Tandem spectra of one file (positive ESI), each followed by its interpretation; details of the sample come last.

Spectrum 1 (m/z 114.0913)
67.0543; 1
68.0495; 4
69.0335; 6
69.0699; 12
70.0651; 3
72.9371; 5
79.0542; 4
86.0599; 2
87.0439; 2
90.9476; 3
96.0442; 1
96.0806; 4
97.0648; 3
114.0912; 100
C6H12NO+; most likely C6H11NO as [M+H]+. No structure assigned. Estimated probability 0.74. Eluted at 129 s.
Candidates, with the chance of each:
Caprolactam, OC1=NCCCCC1 as [M+H]+: 0.45
Aminocaproic acid, NCCCCCC(=O)O as [M+H-H2O]+: 0.04
other: 0.51
Peak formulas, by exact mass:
114.0912 C6H12NO+ precursor
97.0648 C6H9O+ (NH3 lost)
96.0806 C6H10N+ (H2O lost)
86.0599 C4H8NO+ (C2H4 lost)
79.0542 C6H7+ (H2O + NH3 lost)
70.0651 C4H8N+ (C2H4O lost)
69.0699 C5H9+ (CH3NO lost)
69.0335 C4H5O+ (C2H7N lost)
68.0495 C4H6N+ (C2H6O lost)
67.0543 C5H7+ (CH5NO lost)

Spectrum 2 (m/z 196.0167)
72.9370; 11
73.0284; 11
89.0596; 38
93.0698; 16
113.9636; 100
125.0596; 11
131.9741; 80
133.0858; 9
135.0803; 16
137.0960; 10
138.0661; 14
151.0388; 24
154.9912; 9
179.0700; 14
Reads as iron adduct ion (FeC6H10N3O+). Estimated probability 0.52. Eluted at 127 s.

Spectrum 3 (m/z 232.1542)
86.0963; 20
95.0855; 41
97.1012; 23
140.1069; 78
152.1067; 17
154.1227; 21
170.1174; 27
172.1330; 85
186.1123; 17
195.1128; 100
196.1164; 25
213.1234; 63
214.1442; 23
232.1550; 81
The ion is C11H22NO4+. Estimated probability 0.99. Eluted at 128 s.
Peak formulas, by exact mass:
232.1550 C11H22NO4+ precursor
214.1442 C11H20NO3+ (H2O lost)
186.1123 C9H16NO3+ (C2H6O lost)
172.1330 C9H18NO2+ (C2H4O2 lost)
170.1174 C9H16NO2+ (C2H6O2 lost)
154.1227 C9H16NO+ (C2H6O3 lost)
152.1067 C9H14NO+ (C2H8O3 lost)
140.1069 C8H14NO+ (C3H8O3 lost)
97.1012 C7H13+ (C4H9NO4 lost)
95.0855 C7H11+ (C4H11NO4 lost)
86.0963 C5H12N+ (C6H10O4 lost)

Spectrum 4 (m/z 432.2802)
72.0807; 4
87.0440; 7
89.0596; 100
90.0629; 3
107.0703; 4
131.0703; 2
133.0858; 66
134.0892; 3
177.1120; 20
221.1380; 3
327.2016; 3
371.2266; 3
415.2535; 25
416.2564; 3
[M+NH4]+ of C18H38O10, probably Nonaethylene glycol, OCCOCCOCCOCCOCCOCCOCCOCCOCCO. Estimated probability 0.88. Eluted at 142 s.
Candidates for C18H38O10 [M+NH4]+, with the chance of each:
Nonaethylene glycol, OCCOCCOCCOCCOCCOCCOCCOCCOCCO: 0.88
other: 0.12
Peak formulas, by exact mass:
415.2535 C18H39O10+ (NH3 lost)
177.1120 C8H17O4+ from *CCOCCOCCOCCO
133.0858 C6H13O3+ from *CCOCCOCCO
89.0596 C4H9O2+ from *CCOCCO
87.0440 C4H7O2+

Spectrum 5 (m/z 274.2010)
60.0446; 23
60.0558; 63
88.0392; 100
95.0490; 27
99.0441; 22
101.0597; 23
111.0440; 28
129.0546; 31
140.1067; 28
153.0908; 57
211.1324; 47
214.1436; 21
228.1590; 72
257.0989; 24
Tentative composition C14H28NO4+. Estimated probability 0.51. Eluted at 144 s.
Candidates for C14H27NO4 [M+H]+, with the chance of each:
Ser-C11:0, CCCCCCCCCCC(=O)NC(CO)C(=O)O (in silico): 0.12
other: 0.88
Peak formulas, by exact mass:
228.1590 C12H22NO3+ (C2H6O lost)
214.1436 C11H20NO3+ (C3H8O lost)
211.1324 C12H19O3+ (C2H9NO lost)
140.1067 C8H14NO+ (C6H14O3 lost)
129.0546 C6H9O3+ (C8H19NO lost)
111.0440 C6H7O2+ (C8H21NO2 lost)
101.0597 C5H9O2+ (C9H19NO2 lost)
99.0441 C5H7O2+ (C9H21NO2 lost)
95.0490 C6H7O+ (C8H21NO3 lost)
88.0392 C3H6NO2+ (C11H22O2 lost)
60.0446 C2H6NO+

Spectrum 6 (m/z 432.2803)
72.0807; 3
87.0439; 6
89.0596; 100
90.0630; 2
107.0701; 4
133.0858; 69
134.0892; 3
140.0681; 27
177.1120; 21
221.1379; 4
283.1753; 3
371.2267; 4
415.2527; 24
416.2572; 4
[M+NH4]+ of C18H38O10, probably Nonaethylene glycol, OCCOCCOCCOCCOCCOCCOCCOCCOCCO. Estimated probability 0.87. Eluted at 130 s.
Candidates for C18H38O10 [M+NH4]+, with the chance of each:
Nonaethylene glycol, OCCOCCOCCOCCOCCOCCOCCOCCOCCO: 0.87
other: 0.13
Peak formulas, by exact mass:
415.2527 C18H39O10+ (NH3 lost)
371.2267 C16H35O9+ from *OCCOCCOCCOCCOCCOCCOCCOCCO
221.1379 C10H21O5+ from *CCOCCOCCOCCOCCO
177.1120 C8H17O4+ from *CCOCCOCCOCCO
133.0858 C6H13O3+ from *CCOCCOCCO
89.0596 C4H9O2+ from *CCOCCO
87.0439 C4H7O2+

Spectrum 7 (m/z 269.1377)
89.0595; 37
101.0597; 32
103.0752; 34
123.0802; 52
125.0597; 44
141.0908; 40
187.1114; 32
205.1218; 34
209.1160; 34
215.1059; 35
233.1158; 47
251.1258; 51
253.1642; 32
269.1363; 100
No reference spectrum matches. No confident formula. Neutral losses: 2 H2O to 233.1158, 3 H2O to 215.1059, C2H4O2 to 209.1160, C6H10O4 to 123.0802. By mass alone: 141.0908 C8H13O2+, 125.0597 C7H9O2+, 123.0802 C8H11O+, 103.0752 C5H11O2+, 101.0597 C5H9O2+, 89.0595 C4H9O2+. Commonly read as 89.0595 (polyethylene glycol unit), though other structures fit. Eluted at 136 s.

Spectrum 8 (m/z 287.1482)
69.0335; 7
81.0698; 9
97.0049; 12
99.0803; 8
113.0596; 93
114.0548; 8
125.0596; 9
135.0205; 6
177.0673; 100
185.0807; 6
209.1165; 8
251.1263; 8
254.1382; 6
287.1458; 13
The ion is C14H23O6+. This ion alone may not settle the call. Eluted at 134 s.

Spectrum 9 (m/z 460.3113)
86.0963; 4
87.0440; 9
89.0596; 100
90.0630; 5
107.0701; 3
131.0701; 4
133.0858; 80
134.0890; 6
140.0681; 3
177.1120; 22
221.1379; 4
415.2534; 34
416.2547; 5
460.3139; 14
Tentatively PEG-10EO, CCOCCOCCOCCOCCOCCOCCOCCOCCOCCO (C20H42O10, [M+NH4]+). Likely class: Organooxygen compounds. Estimated probability 0.55. Eluted at 143 s.
Candidates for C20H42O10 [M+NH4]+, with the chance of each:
PEG-10EO, CCOCCOCCOCCOCCOCCOCCOCCOCCOCCO: 0.55
other: 0.45
Peak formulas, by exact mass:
460.3139 C20H46NO10+ precursor
415.2534 C18H39O10+ (C2H7N lost)
177.1120 C8H17O4+
133.0858 C6H13O3+
89.0596 C4H9O2+
87.0440 C4H7O2+

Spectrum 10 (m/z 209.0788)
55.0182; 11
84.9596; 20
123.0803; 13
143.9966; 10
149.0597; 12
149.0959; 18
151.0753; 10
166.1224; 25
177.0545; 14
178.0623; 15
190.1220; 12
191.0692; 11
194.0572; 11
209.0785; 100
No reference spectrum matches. No confident formula. Neutral losses: H2O to 191.0692. By mass alone: 149.0959 C10H13O+, 123.0803 C8H11O+, 55.0182 C3H3O+. Eluted at 134 s.

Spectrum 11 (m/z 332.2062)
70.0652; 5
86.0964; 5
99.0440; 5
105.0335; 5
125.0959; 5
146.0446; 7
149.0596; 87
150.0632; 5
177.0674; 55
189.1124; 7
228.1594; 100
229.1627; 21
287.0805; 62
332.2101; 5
Tentative composition C16H30NO6+. A better scan would help confirm this. Estimated probability 0.78. Eluted at 141 s.
Peak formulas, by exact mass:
332.2101 C16H30NO6+ precursor
228.1594 C12H22NO3+ (C4H8O3 lost)
189.1124 C9H17O4+ (C7H13NO2 lost)
149.0596 C9H9O2+ (C7H21NO4 lost)
125.0959 C8H13O+
105.0335 C7H5O+
99.0440 C5H7O2+

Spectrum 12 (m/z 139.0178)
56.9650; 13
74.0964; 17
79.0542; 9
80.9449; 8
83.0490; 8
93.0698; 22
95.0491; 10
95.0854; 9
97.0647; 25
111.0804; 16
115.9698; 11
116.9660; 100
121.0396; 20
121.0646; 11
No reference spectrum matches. No confident formula. Eluted at 144 s.

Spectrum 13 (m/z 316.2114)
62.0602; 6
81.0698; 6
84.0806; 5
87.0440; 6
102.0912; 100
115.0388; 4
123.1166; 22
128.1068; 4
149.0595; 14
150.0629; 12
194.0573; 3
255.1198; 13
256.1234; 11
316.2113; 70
C16H30NO5+; most likely C16H29NO5 as [M+H]+. No structure assigned. Likely class: Fatty Acyls. Estimated probability 0.86. Eluted at 131 s.
Candidates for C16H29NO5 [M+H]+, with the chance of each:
COC(=O)CCC(=O)OCCN1C(C)(C)CC(O)CC1(C)C: 0.19
COC(=O)CCC(=O)OC1CC(C)(C)N(CCO)C(C)(C)C1 (in silico): 0.06
other: 0.75
Peak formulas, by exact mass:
316.2113 C16H30NO5+ precursor
149.0595 C9H9O2+ (C7H21NO3 lost)
123.1166 C9H15+ (C7H15NO5 lost)
102.0912 C5H12NO+
87.0440 C4H7O2+
84.0806 C5H10N+
81.0698 C6H9+
62.0602 C2H8NO+

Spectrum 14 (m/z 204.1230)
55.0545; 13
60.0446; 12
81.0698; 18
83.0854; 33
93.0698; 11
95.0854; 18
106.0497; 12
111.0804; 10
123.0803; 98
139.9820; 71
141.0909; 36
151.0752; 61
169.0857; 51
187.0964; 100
C9H18NO4+; most likely C9H14O4 as [M+NH4]+. No structure assigned. Estimated probability 0.79. Eluted at 128 s.
Peak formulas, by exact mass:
187.0964 C9H15O4+ (NH3 lost)
169.0857 C9H13O3+ (H2O + NH3 lost)
151.0752 C9H11O2+ (2 H2O + NH3 lost)
141.0909 C8H13O2+ (CH5NO2 lost)
123.0803 C8H11O+ (CH7NO3 lost)
111.0804 C7H11O+ (C2H7NO3 lost)
95.0854 C7H11+ (C2H7NO4 lost)
93.0698 C7H9+ (C2H9NO4 lost)
83.0854 C6H11+ (C3H7NO4 lost)
81.0698 C6H9+ (C3H9NO4 lost)
55.0545 C4H7+ (C5H11NO4 lost)

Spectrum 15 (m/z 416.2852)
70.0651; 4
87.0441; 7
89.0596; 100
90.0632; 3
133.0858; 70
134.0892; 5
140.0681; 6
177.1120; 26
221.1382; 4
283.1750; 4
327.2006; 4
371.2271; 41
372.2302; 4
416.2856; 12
C18H42NO9+; most likely C18H38O9 as [M+NH4]+. No structure assigned. Estimated probability 0.84. Eluted at 128 s.
Candidates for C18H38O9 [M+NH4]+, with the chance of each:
3,6,9,12,15,18,21,24-octaoxahexacosan-1-ol, CCOCCOCCOCCOCCOCCOCCOCCOCCO: 0.41
other: 0.59
Peak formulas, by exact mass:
416.2856 C18H42NO9+ precursor
371.2271 C16H35O9+ (C2H7N lost)
177.1120 C8H17O4+
133.0858 C6H13O3+
89.0596 C4H9O2+
87.0441 C4H7O2+

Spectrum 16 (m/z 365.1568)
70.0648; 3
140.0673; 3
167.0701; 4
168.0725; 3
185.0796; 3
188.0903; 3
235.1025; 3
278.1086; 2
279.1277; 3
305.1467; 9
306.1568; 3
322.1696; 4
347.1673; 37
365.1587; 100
Tentative composition C17H26NaO7+. A better scan would help confirm this. Eluted at 136 s.

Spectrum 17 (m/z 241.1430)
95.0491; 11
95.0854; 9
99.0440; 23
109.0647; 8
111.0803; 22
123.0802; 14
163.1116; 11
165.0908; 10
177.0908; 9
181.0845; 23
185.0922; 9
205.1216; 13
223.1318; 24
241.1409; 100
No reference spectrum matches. No confident formula. Neutral losses: H2O to 223.1318, 2 H2O to 205.1216, C6H10O4 to 95.0854. By mass alone: 163.1116 C11H15O+, 123.0802 C8H11O+, 111.0803 C7H11O+, 109.0647 C7H9O+, 99.0440 C5H7O2+, 95.0854 C7H11+, 95.0491 C6H7O+. Eluted at 134 s.

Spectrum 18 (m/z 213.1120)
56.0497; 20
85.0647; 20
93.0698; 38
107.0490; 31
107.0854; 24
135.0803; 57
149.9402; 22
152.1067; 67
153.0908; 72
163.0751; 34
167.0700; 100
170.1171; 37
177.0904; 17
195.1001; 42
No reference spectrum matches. No confident formula. Neutral losses: 2 H2O to 177.0904, C2H6O to 167.0700, C2H4O2 to 153.0908. By mass alone: 152.1067 C9H14NO+, 135.0803 C9H11O+, 107.0854 C8H11+, 107.0490 C7H7O+, 93.0698 C7H9+, 85.0647 C5H9O+, 56.0497 C3H6N+. Eluted at 135 s.

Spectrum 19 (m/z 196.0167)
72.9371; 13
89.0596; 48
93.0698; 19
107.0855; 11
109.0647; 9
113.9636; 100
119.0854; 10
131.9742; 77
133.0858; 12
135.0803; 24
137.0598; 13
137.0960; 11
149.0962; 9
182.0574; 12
Reads as iron adduct ion (FeC6H10N3O+). Estimated probability 0.52. Eluted at 138 s.

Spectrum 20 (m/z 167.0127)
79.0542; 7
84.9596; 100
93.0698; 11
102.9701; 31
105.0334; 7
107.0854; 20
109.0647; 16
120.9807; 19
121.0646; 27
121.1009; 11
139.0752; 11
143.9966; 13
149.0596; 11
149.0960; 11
Reads as calcium adduct ion (CaC5H7N2O2+). Estimated probability 0.54. Eluted at 126 s.

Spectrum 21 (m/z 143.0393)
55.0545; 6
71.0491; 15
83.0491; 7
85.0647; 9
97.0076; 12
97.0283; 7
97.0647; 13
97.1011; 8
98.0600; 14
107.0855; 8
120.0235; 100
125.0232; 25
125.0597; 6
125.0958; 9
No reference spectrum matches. No confident formula. By mass alone: 98.0600 C5H8NO+, 97.0647 C6H9O+, 83.0491 C5H7O+, 71.0491 C4H7O+, 55.0545 C4H7+. Eluted at 133 s.

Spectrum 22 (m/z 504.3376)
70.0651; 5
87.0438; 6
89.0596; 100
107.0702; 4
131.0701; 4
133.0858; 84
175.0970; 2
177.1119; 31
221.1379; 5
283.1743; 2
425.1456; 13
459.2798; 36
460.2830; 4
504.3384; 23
Tentatively CCOCCOCCOCCOCCOCCOCCOCCOCCOCCOCCO (C22H46O11, [M+NH4]+). Likely class: Organooxygen compounds. Estimated probability 0.63. Eluted at 145 s.
Candidates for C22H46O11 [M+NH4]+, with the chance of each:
CCOCCOCCOCCOCCOCCOCCOCCOCCOCCOCCO: 0.63
OCCOCCOCCOCCOCCCCOCCOCCOCCOCCOCCO: 0.03
other: 0.34
Peak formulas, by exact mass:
504.3384 C22H50NO11+ precursor
459.2798 C20H43O11+ (C2H7N lost)
221.1379 C10H21O5+
177.1119 C8H17O4+
133.0858 C6H13O3+
131.0701 C6H11O3+
89.0596 C4H9O2+
87.0438 C4H7O2+

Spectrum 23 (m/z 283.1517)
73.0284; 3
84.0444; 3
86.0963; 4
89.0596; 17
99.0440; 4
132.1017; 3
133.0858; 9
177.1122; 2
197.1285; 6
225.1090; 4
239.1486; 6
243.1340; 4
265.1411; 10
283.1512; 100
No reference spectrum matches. No confident formula. Neutral losses: H2O to 265.1411. By mass alone: 133.0858 C6H13O3+, 132.1017 C6H14NO2+, 99.0440 C5H7O2+, 89.0596 C4H9O2+, 86.0963 C5H12N+, 84.0444 C4H6NO+, 73.0284 C3H5O2+. Commonly read as 133.0858 (polyethylene glycol unit), 89.0596 (polyethylene glycol unit), 86.0963 (leucine or isoleucine immonium), though other structures fit. Eluted at 128 s.

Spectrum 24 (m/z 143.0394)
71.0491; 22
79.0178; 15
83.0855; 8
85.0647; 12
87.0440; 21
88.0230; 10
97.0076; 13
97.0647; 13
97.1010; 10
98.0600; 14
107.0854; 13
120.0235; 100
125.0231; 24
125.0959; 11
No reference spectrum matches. No confident formula. By mass alone: 98.0600 C5H8NO+, 97.0647 C6H9O+, 71.0491 C4H7O+. Eluted at 143 s.

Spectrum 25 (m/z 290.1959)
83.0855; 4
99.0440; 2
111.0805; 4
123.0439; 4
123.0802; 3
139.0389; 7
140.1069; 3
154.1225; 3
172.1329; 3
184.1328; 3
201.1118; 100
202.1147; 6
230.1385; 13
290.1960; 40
Tentative composition C14H28NO5+. Estimated probability 0.73. Eluted at 130 s.
Peak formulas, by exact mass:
290.1960 C14H28NO5+ precursor
230.1385 C11H20NO4+ (C3H8O lost)
201.1118 C10H17O4+ (C4H11NO lost)
139.0389 C7H7O3+ (C7H21NO2 lost)
123.0439 C7H7O2+ (C7H21NO3 lost)
111.0805 C7H11O+ (C7H17NO4 lost)
83.0855 C6H11+

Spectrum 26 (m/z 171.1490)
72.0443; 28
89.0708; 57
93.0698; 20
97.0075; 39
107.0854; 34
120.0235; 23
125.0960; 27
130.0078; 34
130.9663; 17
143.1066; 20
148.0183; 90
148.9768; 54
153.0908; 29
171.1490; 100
Tentative composition C9H19N2O+. A better scan would help confirm this. Much of the strong signal is not assigned to this ion. Eluted at 137 s.

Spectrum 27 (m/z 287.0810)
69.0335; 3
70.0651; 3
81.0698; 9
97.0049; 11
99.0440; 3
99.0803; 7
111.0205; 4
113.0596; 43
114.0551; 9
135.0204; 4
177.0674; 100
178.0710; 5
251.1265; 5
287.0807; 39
Tentative composition C9H21O6P2+. Estimated probability 0.59. Eluted at 146 s.
Candidates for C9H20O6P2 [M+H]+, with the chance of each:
CCC1(COP(C)(=O)OC)COP(C)(=O)OC1: 0.24
COP1(=O)OC(C)(P(=O)(OC)OC)CC1(C)C: 0.03
other: 0.73
Peak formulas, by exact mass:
287.0807 C9H21O6P2+ precursor
177.0674 C7H14O3P+ (C2H7O3P lost)
135.0204 C4H8O3P+ (C5H13O3P lost)
113.0596 C6H9O2+ (C3H12O4P2 lost)
111.0205 C2H8O3P+ (C7H13O3P lost)
99.0803 C6H11O+ (C3H10O5P2 lost)
97.0049 CH6O3P+ (C8H15O3P lost)
81.0698 C6H9+

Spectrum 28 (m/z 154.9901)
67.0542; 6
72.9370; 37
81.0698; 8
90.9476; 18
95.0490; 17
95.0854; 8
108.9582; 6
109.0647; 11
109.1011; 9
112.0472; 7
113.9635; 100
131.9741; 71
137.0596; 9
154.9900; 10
Likely inorganic or metal-containing ion. Estimated probability 0.80. Eluted at 143 s.

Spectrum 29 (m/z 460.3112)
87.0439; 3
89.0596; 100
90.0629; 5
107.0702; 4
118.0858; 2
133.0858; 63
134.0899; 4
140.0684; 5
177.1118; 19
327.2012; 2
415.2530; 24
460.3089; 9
Tentatively PEG-10EO, CCOCCOCCOCCOCCOCCOCCOCCOCCOCCO (C20H42O10, [M+NH4]+). Likely class: Organooxygen compounds. Estimated probability 0.54. Eluted at 131 s.
Candidates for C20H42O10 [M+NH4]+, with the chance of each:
PEG-10EO, CCOCCOCCOCCOCCOCCOCCOCCOCCOCCO: 0.54
other: 0.46
Peak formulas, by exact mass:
460.3089 C20H46NO10+ precursor
415.2530 C18H39O10+ (C2H7N lost)
177.1118 C8H17O4+
133.0858 C6H13O3+
107.0702 C4H11O3+
89.0596 C4H9O2+

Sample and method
Source given for the study: built environment
Mass spectrometer: Q Exactive
Study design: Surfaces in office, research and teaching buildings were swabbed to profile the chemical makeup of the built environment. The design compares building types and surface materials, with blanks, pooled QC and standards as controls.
Setting: office building
Material: metal surface swab
Method: C18 positive ESI Q Exactive Plus
Extract: 50% ethanol
Surface location: stair_handrail
Dataset: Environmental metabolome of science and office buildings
